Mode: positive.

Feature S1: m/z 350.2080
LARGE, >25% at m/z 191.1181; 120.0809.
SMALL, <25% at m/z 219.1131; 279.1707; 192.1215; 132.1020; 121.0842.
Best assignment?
Tentatively Ala-Phe-Leu, CC(C)CC(NC(=O)C(Cc1ccccc1)NC(=O)C(C)N)C(=O)O or a related isomer (C18H27N3O4, [M+H]+). Observed at 2.9 min.
Ranked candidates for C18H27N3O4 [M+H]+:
- Ala-Phe-Leu, CC(C)CC(NC(=O)C(Cc1ccccc1)NC(=O)C(C)N)C(=O)O, p=0.11
- Ala-Phe-Ile, CCC(C)C(NC(=O)C(Cc1ccccc1)NC(=O)C(C)N)C(=O)O, p=0.06
- none of these, p=0.83
Assigned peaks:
- 132.1020 = C6H14NO2+
- 191.1181 = C11H15N2O+
- 219.1131 = C12H15N2O2+
- 279.1707 = C15H23N2O3+ (C3H5NO lost)

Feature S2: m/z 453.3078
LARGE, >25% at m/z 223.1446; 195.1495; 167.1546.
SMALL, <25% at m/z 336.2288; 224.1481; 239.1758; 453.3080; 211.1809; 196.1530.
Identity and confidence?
Ion C23H41N4O5+, likely [M+H]+ of C23H40N4O5; structure open. Observed at 3.3 min.
Assigned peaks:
- 167.1546 = C10H19N2+
- 195.1495 = C11H19N2O+
- 223.1446 = C12H19N2O2+
- 336.2288 = C18H30N3O3+
- 453.3080 = C23H41N4O5+ (precursor)

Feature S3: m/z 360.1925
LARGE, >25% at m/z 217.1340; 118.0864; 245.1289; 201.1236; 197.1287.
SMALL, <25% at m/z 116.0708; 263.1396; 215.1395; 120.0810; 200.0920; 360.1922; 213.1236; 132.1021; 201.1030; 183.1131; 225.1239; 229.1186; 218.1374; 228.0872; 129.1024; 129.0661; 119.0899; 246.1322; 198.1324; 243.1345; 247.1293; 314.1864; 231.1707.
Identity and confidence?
Tentatively Pro-Phe-Pro, O=C(NC(Cc1ccccc1)C(=O)N1CCCC1C(=O)O)C1CCCN1 or a related isomer (C19H25N3O4, [M+H]+). Observed at 2.7 min.
Ranked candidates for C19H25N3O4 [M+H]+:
- Pro-Phe-Pro, O=C(NC(Cc1ccccc1)C(=O)N1CCCC1C(=O)O)C1CCCN1, p=0.28
- Phe-Pro-Pro, NC(Cc1ccccc1)C(=O)N1CCCC1C(=O)N1CCCC1C(=O)O, p=0.22
- none of these, p=0.50
Assigned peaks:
- 116.0708 = C5H10NO2+
- 118.0864 = C5H12NO2+
- 132.1021 = C6H14NO2+
- 183.1131 = C9H15N2O2+
- 197.1287 = C10H17N2O2+
- 200.0920 = C9H14NO4+
- 201.1030 = C12H13N2O+
- 201.1236 = C9H17N2O3+
- 213.1236 = C10H17N2O3+
- 215.1395 = C10H19N2O3+
- 217.1340 = C13H17N2O+
- 225.1239 = C11H17N2O3+
- 229.1186 = C10H17N2O4+
- 245.1289 = C14H17N2O2+
- 263.1396 = C14H19N2O3+ (C5H7NO lost)
- 360.1922 = C19H26N3O4+ (precursor)

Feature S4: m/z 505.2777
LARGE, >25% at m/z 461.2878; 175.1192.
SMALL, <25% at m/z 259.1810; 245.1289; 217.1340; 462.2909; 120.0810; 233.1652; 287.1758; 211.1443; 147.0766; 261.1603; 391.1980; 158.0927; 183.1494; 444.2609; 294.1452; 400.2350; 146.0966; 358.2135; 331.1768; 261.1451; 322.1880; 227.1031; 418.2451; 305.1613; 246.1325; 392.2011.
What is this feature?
Tentative composition C24H37N6O6+. Observed at 2.7 min.
Assigned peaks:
- 146.0966 = C10H12N+
- 147.0766 = C5H11N2O3+
- 158.0927 = C6H12N3O2+
- 175.1192 = C6H15N4O2+
- 183.1494 = C10H19N2O+
- 211.1443 = C11H19N2O2+
- 217.1340 = C13H17N2O+
- 233.1652 = C14H21N2O+
- 245.1289 = C14H17N2O2+
- 259.1810 = C16H23N2O+
- 261.1603 = C15H21N2O2+
- 287.1758 = C17H23N2O2+
- 294.1452 = C14H20N3O4+
- 322.1880 = C15H24N5O3+
- 331.1768 = C17H23N4O3+
- 358.2135 = C20H28N3O3+
- 391.1980 = C19H27N4O5+
- 400.2350 = C21H30N5O3+
- 444.2609 = C23H34N5O4+ (CH3NO2 lost)
- 461.2878 = C23H37N6O4+ (CO2 lost)

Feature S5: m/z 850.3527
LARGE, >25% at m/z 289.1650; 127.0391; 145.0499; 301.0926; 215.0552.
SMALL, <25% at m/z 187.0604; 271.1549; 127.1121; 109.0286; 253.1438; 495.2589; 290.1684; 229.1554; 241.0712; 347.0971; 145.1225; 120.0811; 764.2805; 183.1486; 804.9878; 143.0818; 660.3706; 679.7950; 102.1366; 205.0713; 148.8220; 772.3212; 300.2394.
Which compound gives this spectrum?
Tentative composition C42H52N5O14+. Another ion of the same compound would help confirm this. Observed at 3.3 min.
Assigned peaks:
- 109.0286 = C6H5O2+
- 127.0391 = C6H7O3+
- 127.1121 = C8H15O+
- 145.0499 = C6H9O4+
- 145.1225 = C8H17O2+
- 183.1486 = C10H19N2O+
- 187.0604 = C8H11O5+
- 215.0552 = C9H11O6+
- 229.1554 = C11H21N2O3+
- 241.0712 = C11H13O6+
- 253.1438 = C14H21O4+
- 347.0971 = C14H19O10+

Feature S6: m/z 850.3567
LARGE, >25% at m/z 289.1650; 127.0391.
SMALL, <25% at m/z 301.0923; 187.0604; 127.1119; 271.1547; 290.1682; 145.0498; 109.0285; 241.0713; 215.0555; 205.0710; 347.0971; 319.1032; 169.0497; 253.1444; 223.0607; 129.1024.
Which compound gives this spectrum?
Small ions: 145.0498 C6H9O4+, 127.1119 C8H15O+, 127.0391 C6H7O3+, 109.0285 C6H5O2+. Formula: undetermined. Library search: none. Observed at 3.1 min.

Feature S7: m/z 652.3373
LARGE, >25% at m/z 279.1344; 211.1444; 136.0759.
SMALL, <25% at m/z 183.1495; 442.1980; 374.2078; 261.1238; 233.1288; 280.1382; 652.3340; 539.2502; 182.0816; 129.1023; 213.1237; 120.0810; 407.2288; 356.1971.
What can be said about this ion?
Tentatively CC(C)CC(N)C(=O)N1CCCC1C(=O)NC(Cc1ccc(O)cc1)C(=O)N1CCCC1C(=O)NC(Cc1ccc(O)cc1)C(=O)O or a related isomer (C34H45N5O8, [M+H]+). Observed at 3.0 min.
Ranked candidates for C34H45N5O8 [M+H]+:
- CC(C)CC(N)C(=O)N1CCCC1C(=O)NC(Cc1ccc(O)cc1)C(=O)N1CCCC1C(=O)NC(Cc1ccc(O)cc1)C(=O)O, p=0.24
- CCC(C)C(N)C(=O)N1CCCC1C(=O)NC(Cc1ccc(O)cc1)C(=O)N1CCCC1C(=O)NC(Cc1ccc(O)cc1)C(=O)O (in silico), p=0.04
- none of these, p=0.72
Assigned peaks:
- 136.0759 = C8H10NO+
- 183.1495 = C10H19N2O+
- 211.1444 = C11H19N2O2+
- 233.1288 = C13H17N2O2+
- 261.1238 = C14H17N2O3+
- 279.1344 = C14H19N2O4+
- 374.2078 = C20H28N3O4+
- 442.1980 = C23H28N3O6+
- 539.2502 = C28H35N4O7+
- 652.3340 = C34H46N5O8+ (precursor)

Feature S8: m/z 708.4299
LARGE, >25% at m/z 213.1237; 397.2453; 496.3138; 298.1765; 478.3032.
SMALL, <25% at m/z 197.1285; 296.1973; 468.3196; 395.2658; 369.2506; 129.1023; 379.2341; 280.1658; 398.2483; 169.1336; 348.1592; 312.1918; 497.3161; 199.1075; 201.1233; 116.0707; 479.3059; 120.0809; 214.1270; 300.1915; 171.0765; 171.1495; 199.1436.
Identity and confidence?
Likely CC(C)C(NC(=O)C(NC(=O)C1CCCN1C(=O)C(N)C(C)O)C(C)C)C(=O)NC(C(=O)N1CCCC1C(=O)N1CCCC1C(=O)O)C(C)C or a close isomer (C34H57N7O9, [M+H]+). Observed at 2.9 min.
Ranked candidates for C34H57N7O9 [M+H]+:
- CC(C)C(NC(=O)C(NC(=O)C1CCCN1C(=O)C(N)C(C)O)C(C)C)C(=O)NC(C(=O)N1CCCC1C(=O)N1CCCC1C(=O)O)C(C)C, p=0.79
- none of these, p=0.21
Assigned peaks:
- 116.0707 = C5H10NO2+
- 169.1336 = C9H17N2O+
- 171.0765 = C7H11N2O3+
- 197.1285 = C10H17N2O2+
- 199.1075 = C9H15N2O3+
- 201.1233 = C9H17N2O3+
- 213.1237 = C10H17N2O3+
- 280.1658 = C14H22N3O3+
- 296.1973 = C15H26N3O3+
- 298.1765 = C14H24N3O4+
- 300.1915 = C14H26N3O4+
- 312.1918 = C15H26N3O4+
- 348.1592 = C22H22NO3+
- 369.2506 = C18H33N4O4+
- 397.2453 = C19H33N4O5+
- 496.3138 = C24H42N5O6+

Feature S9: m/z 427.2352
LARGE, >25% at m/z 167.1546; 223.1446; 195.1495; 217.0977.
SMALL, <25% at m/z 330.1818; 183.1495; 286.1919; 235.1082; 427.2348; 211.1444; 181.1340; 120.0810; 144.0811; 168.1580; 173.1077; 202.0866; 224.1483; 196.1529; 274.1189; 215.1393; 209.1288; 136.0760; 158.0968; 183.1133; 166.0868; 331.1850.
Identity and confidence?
Tentative composition C23H31N4O4+. Observed at 3.4 min.
Assigned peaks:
- 144.0811 = C10H10N+
- 167.1546 = C10H19N2+
- 173.1077 = C11H13N2+
- 181.1340 = C10H17N2O+
- 183.1495 = C10H19N2O+
- 195.1495 = C11H19N2O+
- 202.0866 = C12H12NO2+
- 211.1444 = C11H19N2O2+
- 217.0977 = C12H13N2O2+
- 223.1446 = C12H19N2O2+
- 235.1082 = C12H15N2O3+
- 286.1919 = C17H24N3O+
- 330.1818 = C18H24N3O3+ (C5H7NO lost)
- 427.2348 = C23H31N4O4+ (precursor)

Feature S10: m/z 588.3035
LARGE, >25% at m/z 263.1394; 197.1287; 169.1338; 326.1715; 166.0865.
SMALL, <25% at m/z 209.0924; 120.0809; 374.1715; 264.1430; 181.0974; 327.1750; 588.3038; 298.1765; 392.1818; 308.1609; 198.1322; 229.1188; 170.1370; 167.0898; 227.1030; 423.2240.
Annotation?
Likely CC(C)C(NC(=O)C1CCCN1)C(=O)NC(CCC(=O)O)C(=O)N1CCCC1C(=O)NC(Cc1ccccc1)C(=O)O or a close isomer (C29H41N5O8, [M+H]+). Observed at 2.9 min.
Ranked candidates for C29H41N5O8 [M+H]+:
- CC(C)C(NC(=O)C1CCCN1)C(=O)NC(CCC(=O)O)C(=O)N1CCCC1C(=O)NC(Cc1ccccc1)C(=O)O, p=0.80
- none of these, p=0.20
Assigned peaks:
- 166.0865 = C9H12NO2+
- 169.1338 = C9H17N2O+
- 181.0974 = C9H13N2O2+
- 197.1287 = C10H17N2O2+
- 209.0924 = C10H13N2O3+
- 263.1394 = C14H19N2O3+
- 298.1765 = C14H24N3O4+
- 308.1609 = C15H22N3O4+
- 326.1715 = C15H24N3O5+
- 374.1715 = C19H24N3O5+
- 392.1818 = C19H26N3O6+
- 588.3038 = C29H42N5O8+ (precursor)

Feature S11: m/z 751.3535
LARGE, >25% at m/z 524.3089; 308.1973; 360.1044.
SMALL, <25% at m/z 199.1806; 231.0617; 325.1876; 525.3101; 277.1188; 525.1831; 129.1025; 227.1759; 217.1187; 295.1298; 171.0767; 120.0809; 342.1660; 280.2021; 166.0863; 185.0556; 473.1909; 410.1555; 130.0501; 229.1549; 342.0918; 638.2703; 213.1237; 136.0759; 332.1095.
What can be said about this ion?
Ion C34H51N6O13+, likely [M+H]+ of C34H50N6O13; structure open. A better scan would help confirm this. Observed at 3.1 min.
Assigned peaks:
- 130.0501 = C5H8NO3+
- 136.0759 = C8H10NO+
- 166.0863 = C9H12NO2+
- 171.0767 = C7H11N2O3+
- 185.0556 = C7H9N2O4+
- 199.1806 = C11H23N2O+
- 213.1237 = C10H17N2O3+
- 217.1187 = C9H17N2O4+
- 227.1759 = C12H23N2O2+
- 229.1549 = C11H21N2O3+
- 231.0617 = C8H11N2O6+
- 280.2021 = C15H26N3O2+
- 308.1973 = C16H26N3O3+
- 325.1876 = C15H25N4O4+
- 332.1095 = C12H18N3O8+
- 342.1660 = C15H24N3O6+
- 360.1044 = C13H18N3O9+
- 525.1831 = C22H29N4O11+
- 638.2703 = C33H40N3O10+

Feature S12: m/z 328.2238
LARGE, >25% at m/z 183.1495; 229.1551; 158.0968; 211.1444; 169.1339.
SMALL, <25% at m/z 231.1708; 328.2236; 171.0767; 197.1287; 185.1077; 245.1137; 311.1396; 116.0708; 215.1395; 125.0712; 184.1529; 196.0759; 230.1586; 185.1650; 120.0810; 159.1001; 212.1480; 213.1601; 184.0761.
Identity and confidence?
Ion C16H30N3O4+, likely [M+H]+ of C16H29N3O4; structure open. Observed at 2.7 min.
Ranked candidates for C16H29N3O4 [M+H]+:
- Diprotin B, CC(C)CC(NC(=O)C1CCCN1C(=O)C(N)C(C)C)C(=O)O, p=0.19
- CCC(C)C(NC(=O)C1CCCN1C(=O)C(N)C(C)C)C(=O)O, p=0.09
- none of these, p=0.72
Assigned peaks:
- 116.0708 = C5H10NO2+
- 125.0712 = C6H9N2O+
- 158.0968 = C11H12N+
- 169.1339 = C9H17N2O+
- 171.0767 = C7H11N2O3+
- 183.1495 = C10H19N2O+
- 185.1650 = C10H21N2O+
- 197.1287 = C10H17N2O2+
- 211.1444 = C11H19N2O2+
- 215.1395 = C10H19N2O3+
- 229.1551 = C11H21N2O3+ (C5H9NO lost)
- 231.1708 = C11H23N2O3+ (C5H7NO lost)
- 328.2236 = C16H30N3O4+ (precursor)

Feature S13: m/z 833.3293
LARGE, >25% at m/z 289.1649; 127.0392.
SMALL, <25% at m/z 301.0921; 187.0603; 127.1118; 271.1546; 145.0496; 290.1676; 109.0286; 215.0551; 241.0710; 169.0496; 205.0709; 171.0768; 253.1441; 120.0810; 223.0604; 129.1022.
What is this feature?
Small ions: 145.0496 C6H9O4+, 127.1118 C8H15O+, 127.0392 C6H7O3+, 109.0286 C6H5O2+. Formula: undetermined. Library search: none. Observed at 3.1 min.

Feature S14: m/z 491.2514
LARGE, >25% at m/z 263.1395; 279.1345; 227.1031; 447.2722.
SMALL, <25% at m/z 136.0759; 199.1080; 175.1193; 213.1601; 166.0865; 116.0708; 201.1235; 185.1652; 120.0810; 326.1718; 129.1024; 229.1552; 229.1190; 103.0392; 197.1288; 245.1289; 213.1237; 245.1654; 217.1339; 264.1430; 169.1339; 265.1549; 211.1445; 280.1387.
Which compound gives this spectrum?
Ion C24H35N4O7+, likely [M+H]+ of C24H34N4O7; structure open. Observed at 2.7 min.
Assigned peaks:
- 103.0392 = C4H7O3+
- 116.0708 = C5H10NO2+
- 136.0759 = C8H10NO+
- 166.0865 = C9H12NO2+
- 169.1339 = C9H17N2O+
- 175.1193 = C6H15N4O2+
- 185.1652 = C10H21N2O+
- 197.1288 = C10H17N2O2+
- 199.1080 = C9H15N2O3+
- 201.1235 = C9H17N2O3+
- 211.1445 = C11H19N2O2+
- 213.1237 = C10H17N2O3+
- 213.1601 = C11H21N2O2+
- 217.1339 = C13H17N2O+
- 227.1031 = C10H15N2O4+
- 229.1190 = C10H17N2O4+
- 229.1552 = C11H21N2O3+
- 245.1289 = C14H17N2O2+
- 245.1654 = C15H21N2O+
- 263.1395 = C14H19N2O3+
- 265.1549 = C14H21N2O3+
- 279.1345 = C14H19N2O4+
- 326.1718 = C15H24N3O5+

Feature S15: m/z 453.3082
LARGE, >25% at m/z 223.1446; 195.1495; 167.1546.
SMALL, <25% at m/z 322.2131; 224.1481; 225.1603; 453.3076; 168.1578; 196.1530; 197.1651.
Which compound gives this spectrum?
Ion C23H41N4O5+, likely [M+H]+ of C23H40N4O5; structure open. Observed at 3.5 min.
Assigned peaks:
- 167.1546 = C10H19N2+
- 195.1495 = C11H19N2O+
- 223.1446 = C12H19N2O2+
- 322.2131 = C17H28N3O3+
- 453.3076 = C23H41N4O5+ (precursor)

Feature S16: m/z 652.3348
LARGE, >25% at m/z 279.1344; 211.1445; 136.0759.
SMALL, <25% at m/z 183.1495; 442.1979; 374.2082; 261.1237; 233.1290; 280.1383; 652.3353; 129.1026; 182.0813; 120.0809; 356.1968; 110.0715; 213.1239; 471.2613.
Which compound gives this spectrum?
Tentatively CC(C)CC(N)C(=O)N1CCCC1C(=O)NC(Cc1ccc(O)cc1)C(=O)N1CCCC1C(=O)NC(Cc1ccc(O)cc1)C(=O)O or a related isomer (C34H45N5O8, [M+H]+). Observed at 3.0 min.
Ranked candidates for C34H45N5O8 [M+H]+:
- CC(C)CC(N)C(=O)N1CCCC1C(=O)NC(Cc1ccc(O)cc1)C(=O)N1CCCC1C(=O)NC(Cc1ccc(O)cc1)C(=O)O, p=0.24
- CCC(C)C(N)C(=O)N1CCCC1C(=O)NC(Cc1ccc(O)cc1)C(=O)N1CCCC1C(=O)NC(Cc1ccc(O)cc1)C(=O)O (in silico), p=0.04
- none of these, p=0.72
Assigned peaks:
- 136.0759 = C8H10NO+
- 183.1495 = C10H19N2O+
- 211.1445 = C11H19N2O2+
- 233.1290 = C13H17N2O2+
- 261.1237 = C14H17N2O3+
- 279.1344 = C14H19N2O4+
- 374.2082 = C20H28N3O4+
- 442.1979 = C23H28N3O6+
- 652.3353 = C34H46N5O8+ (precursor)

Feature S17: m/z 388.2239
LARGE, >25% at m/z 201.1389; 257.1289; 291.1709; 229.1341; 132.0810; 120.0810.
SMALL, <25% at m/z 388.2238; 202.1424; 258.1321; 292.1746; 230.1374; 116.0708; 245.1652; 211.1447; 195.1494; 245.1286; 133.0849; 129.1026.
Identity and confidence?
Ion C21H30N3O4+, likely [M+H]+ of C21H29N3O4; structure open. Class: Carboxylic acids and derivatives. Observed at 3.4 min.
Assigned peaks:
- 132.0810 = C9H10N+
- 201.1389 = C13H17N2+
- 229.1341 = C14H17N2O+
- 257.1289 = C15H17N2O2+
- 291.1709 = C16H23N2O3+ (C5H7NO lost)
- 388.2238 = C21H30N3O4+ (precursor)

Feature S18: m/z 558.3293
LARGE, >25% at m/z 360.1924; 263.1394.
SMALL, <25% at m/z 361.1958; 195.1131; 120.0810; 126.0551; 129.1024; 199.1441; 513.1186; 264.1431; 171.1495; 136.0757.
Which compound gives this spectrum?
Tentatively CC(C)C(N)C(=O)NC(C(=O)N1CCCC1C(=O)N1CCCC1C(=O)NC(Cc1ccccc1)C(=O)O)C(C)C or a related isomer (C29H43N5O6, [M+H]+). Observed at 3.3 min.
Ranked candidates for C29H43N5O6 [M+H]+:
- CC(C)C(N)C(=O)NC(C(=O)N1CCCC1C(=O)N1CCCC1C(=O)NC(Cc1ccccc1)C(=O)O)C(C)C, p=0.68
- none of these, p=0.32
Assigned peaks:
- 195.1131 = C10H15N2O2+
- 263.1394 = C14H19N2O3+
- 360.1924 = C19H26N3O4+

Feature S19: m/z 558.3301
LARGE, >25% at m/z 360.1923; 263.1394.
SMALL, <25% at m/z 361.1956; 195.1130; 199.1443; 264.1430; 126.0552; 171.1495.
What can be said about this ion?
Likely CC(C)C(N)C(=O)NC(C(=O)N1CCCC1C(=O)N1CCCC1C(=O)NC(Cc1ccccc1)C(=O)O)C(C)C or a close isomer (C29H43N5O6, [M+H]+). Class: Polypeptides. Observed at 3.2 min.
Ranked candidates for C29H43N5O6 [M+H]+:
- CC(C)C(N)C(=O)NC(C(=O)N1CCCC1C(=O)N1CCCC1C(=O)NC(Cc1ccccc1)C(=O)O)C(C)C, p=0.78
- none of these, p=0.22
Assigned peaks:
- 263.1394 = C14H19N2O3+
- 360.1923 = C19H26N3O4+

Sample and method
Source: Mycolicibacterium sp. BK557
Mass spectrometer: Q Exactive
Preparation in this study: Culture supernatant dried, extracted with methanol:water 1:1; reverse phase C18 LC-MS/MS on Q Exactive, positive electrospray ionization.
Medium: R2A
Material: culture supernatant
Extract: methanol-water (1:1)
Method: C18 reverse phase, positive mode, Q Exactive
Strain: Mycolicibacterium sp. BK557
Title: Populus trees 153 microbial isolates
